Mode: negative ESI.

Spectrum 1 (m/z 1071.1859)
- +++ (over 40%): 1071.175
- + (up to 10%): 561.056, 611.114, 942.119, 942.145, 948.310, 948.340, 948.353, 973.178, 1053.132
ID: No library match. Formula: undetermined. Neutral losses: C5H7NO3 to 942.145. Retention time: 8.2 min.

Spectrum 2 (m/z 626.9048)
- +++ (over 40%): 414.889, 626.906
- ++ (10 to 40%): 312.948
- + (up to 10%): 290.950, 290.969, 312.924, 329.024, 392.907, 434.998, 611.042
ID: Likely inorganic or metal-containing ion. Retention time: 7.9 min.

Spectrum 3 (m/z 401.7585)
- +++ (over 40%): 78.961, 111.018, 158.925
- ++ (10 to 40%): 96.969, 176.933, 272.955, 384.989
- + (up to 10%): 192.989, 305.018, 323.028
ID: Likely inorganic or metal-containing ion. Retention time: 8.0 min.

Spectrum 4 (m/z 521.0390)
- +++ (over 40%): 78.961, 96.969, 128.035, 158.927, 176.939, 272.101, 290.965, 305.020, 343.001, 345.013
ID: Tentative composition C17H19N2O13P2-. Retention time: 8.1 min.
Annotated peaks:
96.969 H2O4P-
128.035 C5H6NO3-

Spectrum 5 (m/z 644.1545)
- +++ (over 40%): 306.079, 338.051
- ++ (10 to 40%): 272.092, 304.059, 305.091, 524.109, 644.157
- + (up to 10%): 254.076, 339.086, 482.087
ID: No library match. Formula candidates: C30H31NO13P- (97% of fragment height). Retention time: 8.1 min.

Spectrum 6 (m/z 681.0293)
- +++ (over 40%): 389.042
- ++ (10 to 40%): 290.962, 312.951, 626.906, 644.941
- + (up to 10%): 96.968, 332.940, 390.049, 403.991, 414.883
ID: Likely inorganic or metal-containing ion. Retention time: 7.9 min.

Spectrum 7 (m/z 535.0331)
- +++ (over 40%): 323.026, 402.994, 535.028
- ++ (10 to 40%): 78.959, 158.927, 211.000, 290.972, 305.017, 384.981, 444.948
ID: Tentative composition C14H19N2O16P2-. The selected precursor is its M+2 isotope peak. Retention time: 8.0 min.

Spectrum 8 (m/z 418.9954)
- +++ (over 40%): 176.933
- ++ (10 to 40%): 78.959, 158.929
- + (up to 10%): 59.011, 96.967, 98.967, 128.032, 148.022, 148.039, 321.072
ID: Likely inorganic or metal-containing ion. Retention time: 8.0 min.

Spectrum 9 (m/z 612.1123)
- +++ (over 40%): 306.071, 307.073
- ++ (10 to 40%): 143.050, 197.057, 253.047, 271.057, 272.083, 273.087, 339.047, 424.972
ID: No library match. Formula candidates: C25H27NO15P- (96% of fragment height). The spectrum may be mixed. Retention time: 8.0 min.

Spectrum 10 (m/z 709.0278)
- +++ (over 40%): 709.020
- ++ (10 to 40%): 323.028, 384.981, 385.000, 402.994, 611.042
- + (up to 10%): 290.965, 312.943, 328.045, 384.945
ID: Tentative composition C18H24N4O20P3-. This scan alone may not settle the call. Retention time: 8.0 min.
Candidates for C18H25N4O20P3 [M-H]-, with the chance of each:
O=c1ccn(C2OC(COP(=O)(O)OP(=O)(O)OP(=O)(O)OCC3OC(n4ccc(=O)[nH]c4=O)C(O)C3O)C(O)C2O)c(=O)[nH]1 18%
O=c1ccn(C2OC(COP(=O)(O)OC3C(COP(=O)(O)O)OC(n4ccc(=O)[nH]c4=O)C3O)C(OP(=O)(O)O)C2O)c(=O)[nH]1 9%
O=c1ccn(C2OC(COP(=O)(OCC3OC(n4ccc(=O)[nH]c4=O)C(O)C3O)OP(=O)(O)OP(=O)(O)O)C(O)C2O)c(=O)[nH]1 6%
O=c1ccn(C2OC(COP(=O)(O)OC3C(CO)OC(n4ccc(=O)[nH]c4=O)C3OP(=O)(O)OP(=O)(O)O)C(O)C2O)c(=O)[nH]1 4%
O=c1ccn(C2OC(COP(=O)(O)OP(=O)(O)OC3C(COP(=O)(O)O)OC(n4ccc(=O)[nH]c4=O)C3O)C(O)C2O)c(=O)[nH]1 (in silico) 3%
not listed 60%
Annotated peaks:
611.042 C18H21N4O16P2- (H3PO4 lost)
709.020 precursor

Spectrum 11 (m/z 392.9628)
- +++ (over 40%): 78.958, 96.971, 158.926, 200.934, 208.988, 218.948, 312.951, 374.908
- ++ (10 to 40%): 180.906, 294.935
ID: Likely inorganic or metal-containing ion. The spectrum may be mixed. Retention time: 7.9 min.

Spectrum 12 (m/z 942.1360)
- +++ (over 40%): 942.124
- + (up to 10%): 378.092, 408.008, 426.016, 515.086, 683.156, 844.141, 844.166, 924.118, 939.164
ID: Tentative composition C27H43N7O22P3S-. Retention time: 8.1 min.
Annotated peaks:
844.166 C27H40N7O18P2S- (H3PO4 lost)

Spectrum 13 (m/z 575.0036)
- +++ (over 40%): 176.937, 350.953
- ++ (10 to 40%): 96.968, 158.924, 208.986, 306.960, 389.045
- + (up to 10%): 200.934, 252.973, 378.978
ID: Likely inorganic or metal-containing ion. Retention time: 8.0 min.

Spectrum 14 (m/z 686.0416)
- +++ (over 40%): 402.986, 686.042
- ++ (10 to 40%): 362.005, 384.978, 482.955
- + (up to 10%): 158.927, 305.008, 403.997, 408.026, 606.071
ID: Ion C17H27N3O20P3-, likely [M-H]- of C17H28N3O20P3; structure open. Likely class: Pyrimidine nucleotides. This scan alone may not settle the call. Retention time: 8.2 min.
Candidates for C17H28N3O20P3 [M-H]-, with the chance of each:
CC(=O)NC1C(OP(=O)(O)OP(=O)(O)OCC2OC(n3ccc(=O)[nH]c3=O)C(O)C2O)OC(CO)C(O)C1OP(=O)(O)O 14%
CC(=O)NC1C(OP(=O)(O)OP(=O)(O)OP(=O)(O)OCC2OC(n3ccc(=O)[nH]c3=O)C(O)C2O)OC(CO)C(O)C1O (in silico) 14%
CC(=O)NC1C(OP(=O)(O)OP(=O)(O)OCC2OC(n3ccc(=O)[nH]c3=O)C(O)C2O)OC(COP(=O)(O)O)C(O)C1O 6%
not listed 66%
Annotated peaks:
606.071 C17H26N3O17P2- (HPO3 lost)
686.042 precursor

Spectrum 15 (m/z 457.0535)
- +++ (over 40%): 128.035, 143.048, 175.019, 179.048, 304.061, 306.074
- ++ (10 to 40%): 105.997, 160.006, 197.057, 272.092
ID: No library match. Formula candidates: C12H19N4O11P2- (96% of fragment height). Retention time: 8.2 min.

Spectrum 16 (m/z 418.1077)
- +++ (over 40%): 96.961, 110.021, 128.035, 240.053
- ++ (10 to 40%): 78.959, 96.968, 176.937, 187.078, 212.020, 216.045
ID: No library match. Formula: undetermined. Retention time: 8.1 min.

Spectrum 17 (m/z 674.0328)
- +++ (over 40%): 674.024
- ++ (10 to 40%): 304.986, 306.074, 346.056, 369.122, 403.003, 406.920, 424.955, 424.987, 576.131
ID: Tentative composition C16H24N5NaO17P3-. This ion alone may not settle the call. Retention time: 8.0 min.

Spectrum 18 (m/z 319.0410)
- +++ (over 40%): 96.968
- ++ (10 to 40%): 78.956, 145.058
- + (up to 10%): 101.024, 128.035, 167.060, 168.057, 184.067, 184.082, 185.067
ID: The ion is C8H16O11P-. This scan alone may not settle the call. Much of the strong signal is not assigned to this ion. Retention time: 7.9 min.

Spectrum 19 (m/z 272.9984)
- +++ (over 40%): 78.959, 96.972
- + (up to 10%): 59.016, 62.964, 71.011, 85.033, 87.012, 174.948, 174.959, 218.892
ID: Likely inorganic or metal-containing ion. Retention time: 8.1 min.

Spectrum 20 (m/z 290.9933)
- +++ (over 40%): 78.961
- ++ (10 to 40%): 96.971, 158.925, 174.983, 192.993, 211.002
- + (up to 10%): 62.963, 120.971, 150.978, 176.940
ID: Likely inorganic or metal-containing ion. Retention time: 7.9 min.

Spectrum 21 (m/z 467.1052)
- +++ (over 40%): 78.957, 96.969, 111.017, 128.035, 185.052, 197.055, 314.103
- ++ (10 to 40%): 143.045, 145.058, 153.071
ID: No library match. Formula: undetermined. Low-mass fragments fit 143.045 C5H7N2O3-. Retention time: 8.2 min.

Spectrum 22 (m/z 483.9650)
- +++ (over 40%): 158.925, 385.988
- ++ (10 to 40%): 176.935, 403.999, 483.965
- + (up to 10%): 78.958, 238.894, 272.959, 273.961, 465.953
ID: Likely inorganic or metal-containing ion. Retention time: 8.2 min.

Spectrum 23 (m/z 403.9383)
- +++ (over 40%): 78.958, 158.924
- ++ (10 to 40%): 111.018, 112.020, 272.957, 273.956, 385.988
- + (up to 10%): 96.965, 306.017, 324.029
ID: Likely inorganic or metal-containing ion. Retention time: 7.9 min.

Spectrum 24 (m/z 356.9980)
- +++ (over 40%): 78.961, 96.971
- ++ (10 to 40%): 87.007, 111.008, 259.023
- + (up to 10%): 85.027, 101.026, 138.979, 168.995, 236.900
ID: Tentative composition C6H15O13P2-. This ion alone may not settle the call. Retention time: 8.0 min.
Annotated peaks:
96.971 H2O4P-
111.008 C5H3O3-
259.023 C6H12O9P- (H3PO4 lost)

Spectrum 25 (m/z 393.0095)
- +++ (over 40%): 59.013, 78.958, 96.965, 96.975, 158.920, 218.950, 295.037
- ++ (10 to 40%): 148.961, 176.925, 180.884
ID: Likely inorganic or metal-containing ion. Retention time: 8.0 min.

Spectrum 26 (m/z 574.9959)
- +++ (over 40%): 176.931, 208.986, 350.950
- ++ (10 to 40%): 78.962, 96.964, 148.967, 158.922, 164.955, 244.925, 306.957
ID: Likely inorganic or metal-containing ion. Retention time: 8.0 min.

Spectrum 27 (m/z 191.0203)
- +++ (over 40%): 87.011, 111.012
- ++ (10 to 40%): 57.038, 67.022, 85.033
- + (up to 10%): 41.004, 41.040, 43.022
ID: The ion is C6H7O7-. This ion alone may not settle the call. Much of the strong signal is not assigned to this ion. Retention time: 8.2 min.

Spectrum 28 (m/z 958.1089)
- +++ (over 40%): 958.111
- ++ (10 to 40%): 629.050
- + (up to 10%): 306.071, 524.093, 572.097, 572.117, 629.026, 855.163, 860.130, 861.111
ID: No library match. Formula: undetermined. Neutral losses: H3PO4 to 860.130. Retention time: 8.1 min.

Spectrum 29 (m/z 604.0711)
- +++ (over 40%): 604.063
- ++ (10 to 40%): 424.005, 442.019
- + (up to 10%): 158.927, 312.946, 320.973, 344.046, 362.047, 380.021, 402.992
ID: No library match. Formula: undetermined. Neutral losses: C6H10O5 to 442.019, C6H12O6 to 424.005. Retention time: 8.0 min.

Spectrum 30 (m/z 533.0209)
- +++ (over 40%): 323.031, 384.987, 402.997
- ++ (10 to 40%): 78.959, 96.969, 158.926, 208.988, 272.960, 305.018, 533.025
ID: Ion C14H19N2O16P2-, likely [M-H]- of C14H20N2O16P2; structure open. Likely class: Pyrimidine nucleotides. Retention time: 7.9 min.
Candidates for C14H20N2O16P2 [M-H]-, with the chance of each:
UDP-Ara4O, O=C1COC(OP(=O)(O)OP(=O)(O)OCC2OC(n3ccc(=O)[nH]c3=O)C(O)C2O)C(O)C1O 18%
not listed 82%
Annotated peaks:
78.959 O3P-
96.969 H2O4P-
208.988 C4H7N2O4P2-
402.997 C9H13N2O12P2-
533.025 precursor

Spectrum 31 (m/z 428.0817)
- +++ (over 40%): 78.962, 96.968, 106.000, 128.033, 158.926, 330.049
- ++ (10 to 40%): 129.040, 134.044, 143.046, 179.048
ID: Tentative composition C13H22N3O9S2-. This ion alone may not settle the call. Retention time: 8.2 min.

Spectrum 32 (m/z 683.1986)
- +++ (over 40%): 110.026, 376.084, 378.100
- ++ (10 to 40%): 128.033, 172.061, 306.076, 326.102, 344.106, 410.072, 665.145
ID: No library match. Formula: undetermined. Low-mass fragments fit 110.026 C5H4NO2-. The spectrum may be mixed. Retention time: 8.1 min.

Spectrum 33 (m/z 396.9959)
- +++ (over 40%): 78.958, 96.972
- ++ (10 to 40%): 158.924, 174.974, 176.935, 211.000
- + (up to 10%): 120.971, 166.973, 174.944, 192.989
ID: Likely inorganic or metal-containing ion. Retention time: 7.9 min.

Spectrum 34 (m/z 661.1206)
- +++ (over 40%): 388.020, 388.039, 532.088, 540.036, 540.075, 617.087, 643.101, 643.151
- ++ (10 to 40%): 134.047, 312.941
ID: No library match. Formula: undetermined. Retention time: 8.0 min.

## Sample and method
Organism or sample type: Homo sapiens
Instrument: ABI Sciex 6600 TripleTOF
This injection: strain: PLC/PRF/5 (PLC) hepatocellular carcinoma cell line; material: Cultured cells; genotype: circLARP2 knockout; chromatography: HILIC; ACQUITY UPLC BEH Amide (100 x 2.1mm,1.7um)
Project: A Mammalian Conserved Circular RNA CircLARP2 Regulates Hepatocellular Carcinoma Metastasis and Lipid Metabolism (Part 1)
